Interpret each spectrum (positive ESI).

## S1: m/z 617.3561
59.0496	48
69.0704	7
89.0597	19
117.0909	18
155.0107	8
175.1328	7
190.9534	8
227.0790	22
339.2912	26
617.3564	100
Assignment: Likely Trp-CA, CC(CCC(=O)NC(Cc1c[nH]c2ccccc12)C(=O)O)C1CCC2C3C(O)CC4CC(O)CCC4(C)C3CC(O)C12C or a close isomer (C35H50N2O6, [M+Na]+). Likely class: Steroids and steroid derivatives. This ion alone may not settle the call. Retention 5.2 min.

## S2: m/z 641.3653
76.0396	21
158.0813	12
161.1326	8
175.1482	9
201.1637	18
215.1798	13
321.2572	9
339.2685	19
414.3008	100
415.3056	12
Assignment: By mass alone: 161.1326 C12H17+, 158.0813 C7H12NO3+, 76.0396 C2H6NO2+. Candidate ion formulas, none certain: C32H53N2O11+ 0.17. Retention 5.3 min.

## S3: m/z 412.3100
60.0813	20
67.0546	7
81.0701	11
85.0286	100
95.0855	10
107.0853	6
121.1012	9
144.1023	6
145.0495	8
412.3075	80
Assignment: By mass alone: 121.1012 C9H13+, 95.0855 C7H11+, 85.0286 C4H5O2+, 81.0701 C6H9+, 60.0813 C3H10N+. Often a marker: 85.0286 (the acylcarnitine marker); isomers are possible. Retention 5.2 min.

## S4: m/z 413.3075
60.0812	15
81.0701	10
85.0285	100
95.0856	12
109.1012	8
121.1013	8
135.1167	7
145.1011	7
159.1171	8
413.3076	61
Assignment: By mass alone: 109.1012 C8H13+, 95.0856 C7H11+, 85.0285 C4H5O2+, 81.0701 C6H9+, 60.0812 C3H10N+. Often a marker: 85.0285 (the acylcarnitine marker); isomers are possible. Retention 5.2 min.

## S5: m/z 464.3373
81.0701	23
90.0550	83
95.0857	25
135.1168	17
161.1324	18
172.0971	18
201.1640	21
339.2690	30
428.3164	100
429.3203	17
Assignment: Losses from the precursor: 2 H2O to 428.3164. Likely Ala-DCA, CC(NC(=O)CCC(C)C1CCC2C3CCC4CC(O)CCC4(C)C3CC(O)C12C)C(=O)O or a close isomer (C27H45NO5, [M+H]+). Likely class: Steroids and steroid derivatives. Retention 5.2 min.

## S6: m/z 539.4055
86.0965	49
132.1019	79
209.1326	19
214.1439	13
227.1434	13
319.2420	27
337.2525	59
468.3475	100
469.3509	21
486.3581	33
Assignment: Likely Leucocholic acid, CC(C)CC(NC(=O)CCC(C)C1CCC2C3C(O)CC4CC(O)CCC4(C)C3CC(O)C12C)C(=O)O or a close isomer (C30H51NO6, [M+NH4]+). Likely class: Steroids and steroid derivatives. Retention 5.2 min.
Structure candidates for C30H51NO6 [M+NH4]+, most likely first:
  Leucocholic acid, CC(C)CC(NC(=O)CCC(C)C1CCC2C3C(O)CC4CC(O)CCC4(C)C3CC(O)C12C)C(=O)O: 83%
  none of these: 17%

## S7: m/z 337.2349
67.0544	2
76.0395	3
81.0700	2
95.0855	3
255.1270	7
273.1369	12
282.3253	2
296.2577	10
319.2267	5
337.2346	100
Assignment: Best ion formula, uncertain: C18H34NaO4+. This ion alone may not settle the call. Retention 5.2 min.

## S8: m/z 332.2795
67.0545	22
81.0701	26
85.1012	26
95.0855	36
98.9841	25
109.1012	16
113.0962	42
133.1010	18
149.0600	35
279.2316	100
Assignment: Ion C18H38NO4+, likely [M+NH4]+ of C18H34O4; structure open. Retention 5.2 min.

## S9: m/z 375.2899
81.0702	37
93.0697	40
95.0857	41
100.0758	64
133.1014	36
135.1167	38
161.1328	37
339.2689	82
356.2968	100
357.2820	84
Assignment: Losses from the precursor: 2 H2O to 339.2689. Composition C24H39O3+; not identified further. Likely class: Steroids and steroid derivatives. Retention 5.1 min.

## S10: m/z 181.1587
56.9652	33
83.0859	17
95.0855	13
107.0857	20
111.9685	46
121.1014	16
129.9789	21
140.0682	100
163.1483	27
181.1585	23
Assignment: Losses from the precursor: H2O to 163.1483. Composition C12H21O+; not identified further. Some main peaks are unassigned, so the spectrum may be mixed. Retention 5.2 min.

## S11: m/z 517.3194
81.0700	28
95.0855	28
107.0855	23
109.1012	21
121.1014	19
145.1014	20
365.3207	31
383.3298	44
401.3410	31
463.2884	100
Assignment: Losses from the precursor: 3 H2O to 463.2884. Ion C27H49O7S+, likely [M+H]+ of C27H48O7S; structure open. Likely class: Steroids and steroid derivatives. Retention 5.2 min.
Structure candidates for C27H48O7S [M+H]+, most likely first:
  CC(CCCC(C)C1CCC2C3C(O)CC4CC(O)CCC4(C)C3CC(O)C12C)COS(=O)(=O)O (in silico): 13%
  none of these: 87%

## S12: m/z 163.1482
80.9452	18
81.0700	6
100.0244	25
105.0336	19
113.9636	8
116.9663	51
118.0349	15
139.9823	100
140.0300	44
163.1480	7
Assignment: Composition C12H19+; not identified further. May be an in-source fragment. Some main peaks are unassigned, so the spectrum may be mixed. Retention 5.2 min.

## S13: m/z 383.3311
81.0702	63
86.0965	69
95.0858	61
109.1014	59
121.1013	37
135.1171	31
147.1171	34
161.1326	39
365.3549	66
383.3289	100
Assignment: By mass alone: 161.1326 C12H17+, 109.1014 C8H13+, 95.0858 C7H11+, 86.0965 C5H12N+, 81.0702 C6H9+. Often a marker: 86.0965 (leucine or isoleucine immonium); isomers are possible. Retention 5.2 min.

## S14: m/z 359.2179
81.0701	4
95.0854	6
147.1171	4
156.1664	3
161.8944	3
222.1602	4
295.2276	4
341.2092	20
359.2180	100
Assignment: By mass alone: 147.1171 C11H15+, 95.0854 C7H11+, 81.0701 C6H9+. Candidate ion formulas, none certain: C20H32NaO4+ 0.14. Retention 5.2 min.

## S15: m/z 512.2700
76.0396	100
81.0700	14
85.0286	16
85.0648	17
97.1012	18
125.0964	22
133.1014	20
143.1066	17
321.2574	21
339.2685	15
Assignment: Best ion formula, uncertain: C26H42NO7S+. Likely class: Steroids and steroid derivatives. Retention 5.1 min.
Structure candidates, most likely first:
  CC(CCC(=O)NCC(=O)O)C1CCC2C3CC=C4CC(OS(=O)(=O)O)CCC4(C)C3CCC12C as [M+H]+: 27%
  CC(CCC(=O)NCC(=O)O)C1CCC2C3C(O)CC4CC(OS(=O)(=O)O)CCC4(C)C3CCC12C as [M+H-H2O]+: 5%
  none of these: 68%

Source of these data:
Species: Homo sapiens
MS platform: Q Exactive
Preparation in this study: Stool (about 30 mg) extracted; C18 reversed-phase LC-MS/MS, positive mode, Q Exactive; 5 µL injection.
Sample: material: feces; clinical group: inflammatory bowel disease; method: C18 reversed-phase, positive mode, Q Exactive
Project: SEED - Hyperbaric
Tags: stool
